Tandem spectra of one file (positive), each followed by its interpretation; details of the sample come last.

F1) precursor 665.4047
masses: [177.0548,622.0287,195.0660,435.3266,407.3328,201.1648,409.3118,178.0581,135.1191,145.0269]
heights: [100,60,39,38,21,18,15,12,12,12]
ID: Tentatively 3-O-trans-Feruloyleuscaphic acid, COc1cc(C=CC(=O)OC2C(O)CC3(C)C(CCC4(C)C3CC=C3C5C(C(=O)O)(CCC(C)C5(C)O)CCC34C)C2(C)C)ccc1O or a related isomer (C40H56O8, [M+H]+). Class: Prenol lipids. (p = 0.52). Eluted at 7.3 min.
Candidates for C40H56O8 [M+H]+, with the chance of each: 3-O-trans-Feruloyleuscaphic acid, COc1cc(C=CC(=O)OC2C(O)CC3(C)C(CCC4(C)C3CC=C3C5C(C(=O)O)(CCC(C)C5(C)O)CCC34C)C2(C)C)ccc1O 14%; COc1cc(C=CC(=O)OCC2(C)C(O)CCC3(C)C2CCC2(C)C3CC=C3C4C(C(=O)O)(CCC(C)C4(C)O)CCC32C)ccc1O 13%; other 73%
Peaks: m/z 435.3266 C30H43O2+; m/z 409.3118 C28H41O2+; m/z 201.1648 C15H21+; m/z 195.0660 C10H11O4+; m/z 177.0548 C10H9O3+

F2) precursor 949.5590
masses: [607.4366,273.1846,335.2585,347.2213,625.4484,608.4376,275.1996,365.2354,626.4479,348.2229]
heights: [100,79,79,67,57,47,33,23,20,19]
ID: No formula scored well. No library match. Eluted at 7.6 min.

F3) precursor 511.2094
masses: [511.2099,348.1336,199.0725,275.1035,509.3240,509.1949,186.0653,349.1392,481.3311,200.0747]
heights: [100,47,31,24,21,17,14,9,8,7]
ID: Likely formula C30H32O6 ([M+Na]+, ion C30H32NaO6+). (p = 0.72). Eluted at 7.7 min.
Candidates for C30H32O6 [M+Na]+, with the chance of each: C=CCc1ccc(OC2Cc3cc(CC=C)cc(OC)c3OC2c2ccc(O)c(OC)c2)c(OC)c1 28%; C=CCc1ccc(OCC2c3cc(CC=C)cc(OC)c3OC2c2ccc(O)c(OC)c2)c(OC)c1 4%; other 68%
Peaks: m/z 511.2099 C30H32NaO6+ (precursor); m/z 348.1336 C20H21NaO4+•; m/z 275.1035 C17H16NaO2+; m/z 199.0725 C11H12NaO2+; m/z 186.0653 C10H11NaO2+•

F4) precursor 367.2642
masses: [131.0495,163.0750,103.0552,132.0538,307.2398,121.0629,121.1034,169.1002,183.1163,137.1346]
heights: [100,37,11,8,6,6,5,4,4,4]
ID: Formula candidates: C25H35O2+, score 0.60. Assuming C25H35O2+: fragment formulas: 183.1163 C14H15+, 163.0750 C10H11O2+, 131.0495 C9H7O+, 103.0552 C8H7+. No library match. Eluted at 8.3 min.

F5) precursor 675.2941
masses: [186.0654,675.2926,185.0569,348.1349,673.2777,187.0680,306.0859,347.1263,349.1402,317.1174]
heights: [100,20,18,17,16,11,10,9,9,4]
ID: [M+Na]+ of C40H44O8; best candidate, uncertain: C=CCc1ccc(OCC(Oc2ccc(CC=C)cc2OC)C(Oc2ccc(CC=C)cc2OC)c2ccc(O)c(OC)c2)c(OC)c1. (p = 0.53). Eluted at 8.6 min.
Candidates for C40H44O8 [M+Na]+, with the chance of each: C=CCc1ccc(OCC(Oc2ccc(CC=C)cc2OC)C(Oc2ccc(CC=C)cc2OC)c2ccc(O)c(OC)c2)c(OC)c1 53%; CC=Cc1ccc(OC(C)C(Oc2ccc(C3Oc4c(OC)cc(C=CC)cc4C3C)cc2OC)c2ccc(O)c(OC)c2)c(OC)c1 (in silico) 3%; other 44%
Peaks: m/z 675.2926 C40H44NaO8+ (precursor); m/z 349.1402 C20H22NaO4+; m/z 348.1349 C22H20O4+•; m/z 347.1263 C20H20NaO4+; m/z 186.0654 C10H11NaO2+•; m/z 185.0569 C10H10NaO2+

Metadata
Source given for the study: food metagenome
Acquired on: maXis
Sample: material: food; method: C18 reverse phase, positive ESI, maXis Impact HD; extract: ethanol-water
Title: GFOP - Food - Plate1-26;28
Tags: Food, Global FoodOmics, GFOP, Beverage
MassIVE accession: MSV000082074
